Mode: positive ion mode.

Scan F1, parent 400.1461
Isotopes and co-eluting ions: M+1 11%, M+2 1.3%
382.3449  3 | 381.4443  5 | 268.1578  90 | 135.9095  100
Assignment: Ion formula probably C21H20F2N3O3+. Some main peaks are unassigned, so the spectrum may be mixed. Retention time: 25.5 min. Collision energy 35.

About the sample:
Listed for the study as a whole: Petroselinum crispum, blank sample
Acquired on: LTQ-FT (Thermo Fisher Scientific)
Run details: organism: Petroselinum crispum; tissue: shoot; cultivar: Paramount; treatment: cultivation shelf grown
Data set: LC-MS analysis of parsley
